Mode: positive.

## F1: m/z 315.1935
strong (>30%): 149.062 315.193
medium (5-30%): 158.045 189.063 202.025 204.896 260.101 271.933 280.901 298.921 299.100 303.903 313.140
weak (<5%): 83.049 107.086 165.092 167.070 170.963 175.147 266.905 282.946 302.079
Ion formula C18H28NaO3+; adduct and structure open. This ion alone may not settle the call. Eluted at 6.5 min.

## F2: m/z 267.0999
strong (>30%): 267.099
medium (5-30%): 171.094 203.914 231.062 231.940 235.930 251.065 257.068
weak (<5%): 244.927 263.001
Ion formula C15H16NaO3+; adduct and structure open. This ion alone may not settle the call. Eluted at 6.3 min.

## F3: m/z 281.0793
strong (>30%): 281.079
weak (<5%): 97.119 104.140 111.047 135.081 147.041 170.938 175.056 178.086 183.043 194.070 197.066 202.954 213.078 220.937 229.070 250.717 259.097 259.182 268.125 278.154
Tentative composition C15H14NaO4+. This ion alone may not settle the call. Eluted at 6.1 min.

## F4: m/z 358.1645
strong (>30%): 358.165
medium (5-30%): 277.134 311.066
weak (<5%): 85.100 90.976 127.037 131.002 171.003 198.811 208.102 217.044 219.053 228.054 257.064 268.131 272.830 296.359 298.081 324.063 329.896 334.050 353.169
Tentative composition C20H24NO5+. This scan alone may not settle the call. Eluted at 6.4 min.

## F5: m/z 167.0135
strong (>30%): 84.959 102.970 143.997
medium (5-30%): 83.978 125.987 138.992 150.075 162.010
Probably not a sample metabolite as such: manganese adduct ion, MnC6H10NO+. (p = 0.63). Eluted at 6.4 min.

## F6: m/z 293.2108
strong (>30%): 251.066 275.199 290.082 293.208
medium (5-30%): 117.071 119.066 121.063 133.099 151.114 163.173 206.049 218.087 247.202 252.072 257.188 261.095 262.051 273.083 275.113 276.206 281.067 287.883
Tentative composition C18H29O3+. Some main peaks are unassigned, so the spectrum may be mixed. Eluted at 6.4 min.

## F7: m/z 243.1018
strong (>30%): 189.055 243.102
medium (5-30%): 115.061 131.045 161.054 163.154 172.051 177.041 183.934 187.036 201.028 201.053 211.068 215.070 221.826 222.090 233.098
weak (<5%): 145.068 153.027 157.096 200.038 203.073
Ion formula C15H15O3+; adduct and structure open. Eluted at 6.2 min.

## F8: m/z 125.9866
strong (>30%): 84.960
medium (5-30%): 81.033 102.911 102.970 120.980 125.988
Probably not a sample metabolite as such: calcium adduct ion, CaC3H4NO2+. (p = 0.65). Eluted at 6.0 min.

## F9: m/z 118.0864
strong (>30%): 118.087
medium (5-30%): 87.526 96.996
Ion formula C5H12NO2+; adduct and structure open. This scan alone may not settle the call. Eluted at 6.3 min.

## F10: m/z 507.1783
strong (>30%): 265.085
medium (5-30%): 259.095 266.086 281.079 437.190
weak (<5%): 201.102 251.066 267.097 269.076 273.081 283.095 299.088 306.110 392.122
Tentative composition C30H28NaO6+. (p = 0.64). Eluted at 6.1 min.
Annotated peaks: 267.097 C15H16NaO3+

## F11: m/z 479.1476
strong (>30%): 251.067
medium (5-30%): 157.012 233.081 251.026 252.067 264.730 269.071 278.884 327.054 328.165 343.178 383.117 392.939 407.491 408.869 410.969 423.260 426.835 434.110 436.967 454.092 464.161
Tentative composition C28H24NaO6+. This scan alone may not settle the call. Some main peaks are unassigned, so the spectrum may be mixed. Eluted at 6.6 min.

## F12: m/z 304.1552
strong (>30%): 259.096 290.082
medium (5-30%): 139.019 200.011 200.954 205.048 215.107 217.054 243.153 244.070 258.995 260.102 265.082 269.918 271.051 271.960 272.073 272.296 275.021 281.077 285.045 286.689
Tentative composition C17H22NO4+. This scan alone may not settle the call. (p = 0.90). Eluted at 6.1 min.
Annotated peaks: 259.096 C15H15O4+ | 215.107 C14H15O2+ | 205.048 C11H9O4+

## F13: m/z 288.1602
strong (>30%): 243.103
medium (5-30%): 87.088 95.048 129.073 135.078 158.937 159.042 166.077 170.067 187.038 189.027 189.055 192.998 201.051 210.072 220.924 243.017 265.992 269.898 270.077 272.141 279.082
Tentative composition C17H22NO3+. Some main peaks are unassigned, so the spectrum may be mixed. Eluted at 6.1 min.

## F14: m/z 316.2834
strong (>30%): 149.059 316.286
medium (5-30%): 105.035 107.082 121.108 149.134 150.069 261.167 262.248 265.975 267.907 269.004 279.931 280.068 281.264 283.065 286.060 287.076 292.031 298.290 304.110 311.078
Tentative composition C18H38NO3+. This scan alone may not settle the call. Eluted at 6.0 min.

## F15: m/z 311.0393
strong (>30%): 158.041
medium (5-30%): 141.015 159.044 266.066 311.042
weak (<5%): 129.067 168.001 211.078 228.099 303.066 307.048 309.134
Likely Diflubenzuron, O=C(NC(=O)c1c(F)cccc1F)Nc1ccc(Cl)cc1 (C14H9ClF2N2O2, [M+H]+). Likely class: Benzene and substituted derivatives. (p = 0.84). Eluted at 6.1 min.
Annotated peaks: 311.042 C14H10ClF2N2O2+ (precursor) | 141.015 C7H3F2O+
Candidates for C14H9ClF2N2O2 [M+H]+, with the chance of each: 0.84 Diflubenzuron, O=C(NC(=O)c1c(F)cccc1F)Nc1ccc(Cl)cc1 | 0.16 something else

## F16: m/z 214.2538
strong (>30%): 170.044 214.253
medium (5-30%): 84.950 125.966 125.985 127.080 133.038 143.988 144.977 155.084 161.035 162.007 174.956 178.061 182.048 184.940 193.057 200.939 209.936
Ion formula C14H32N+; adduct and structure open. This scan alone may not settle the call. Some main peaks are unassigned, so the spectrum may be mixed. Eluted at 6.4 min.

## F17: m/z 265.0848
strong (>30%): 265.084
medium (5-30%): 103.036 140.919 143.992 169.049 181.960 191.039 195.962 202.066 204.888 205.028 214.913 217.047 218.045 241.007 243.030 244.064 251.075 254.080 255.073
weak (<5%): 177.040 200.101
Tentative composition C15H14NaO3+. This ion alone may not settle the call. Eluted at 6.0 min.

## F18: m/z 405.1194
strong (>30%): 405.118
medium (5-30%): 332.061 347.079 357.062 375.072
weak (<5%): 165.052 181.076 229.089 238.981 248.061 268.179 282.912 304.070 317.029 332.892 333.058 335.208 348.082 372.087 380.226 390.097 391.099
Ion C20H21O9+, likely [M+H]+ of C20H20O9; structure open. Likely class: Flavonoids. (p = 0.84). Eluted at 5.9 min.
Annotated peaks: 405.118 C20H21O9+ (precursor) | 391.099 C19H19O9+ | 375.072 C18H15O9+ | 357.062 C18H13O8+ | 347.079 C17H15O8+ | 333.058 C16H13O8+ | 317.029 C15H9O8+
Candidates for C20H20O9 [M+H]+, with the chance of each: 0.04 COc1cc(-c2oc3c(OC)c(OC)c(O)c(OC)c3c(=O)c2OC)ccc1O | 0.04 COc1ccc(-c2oc3c(OC)c(OC)c(O)c(O)c3c(=O)c2OC)cc1OC | 0.04 COc1c(O)cccc1-c1oc2c(OC)c(OC)c(OC)c(OC)c2c(=O)c1O | 0.03 COc1cc(-c2oc3c(OC)c(OC)c(OC)c(OC)c3c(=O)c2O)ccc1O | 0.85 something else

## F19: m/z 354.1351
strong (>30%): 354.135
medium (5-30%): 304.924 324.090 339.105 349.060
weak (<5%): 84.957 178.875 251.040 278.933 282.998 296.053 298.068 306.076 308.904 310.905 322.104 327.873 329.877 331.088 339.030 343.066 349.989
Tentative composition C20H20NO5+. This scan alone may not settle the call. Eluted at 6.6 min.

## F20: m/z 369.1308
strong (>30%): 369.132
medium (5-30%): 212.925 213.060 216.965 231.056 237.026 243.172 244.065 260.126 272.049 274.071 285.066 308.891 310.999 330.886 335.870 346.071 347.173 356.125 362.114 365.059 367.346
Tentative composition C19H22NaO6+. This scan alone may not settle the call. Eluted at 5.9 min.

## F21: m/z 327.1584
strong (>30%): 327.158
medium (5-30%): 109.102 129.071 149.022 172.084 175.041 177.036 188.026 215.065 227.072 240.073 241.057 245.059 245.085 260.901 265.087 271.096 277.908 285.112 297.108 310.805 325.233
Tentative composition C20H23O4+. Eluted at 5.9 min.

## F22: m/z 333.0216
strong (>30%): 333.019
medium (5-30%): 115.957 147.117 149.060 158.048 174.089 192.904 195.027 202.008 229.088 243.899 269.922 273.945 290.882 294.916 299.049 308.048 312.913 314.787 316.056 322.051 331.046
Tentative composition C14H9ClF2N2NaO2+. This scan alone may not settle the call. Eluted at 6.2 min.

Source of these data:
Sample origin: Citrus sinensis
MS platform: maXis 4G
Preparation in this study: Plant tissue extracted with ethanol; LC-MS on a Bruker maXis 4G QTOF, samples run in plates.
Hlb disease rating: 2.5
Material: Budwood
Genotype: rootstock: Sour Orange
Strain: Parson Brown
Health: Survivor
Study: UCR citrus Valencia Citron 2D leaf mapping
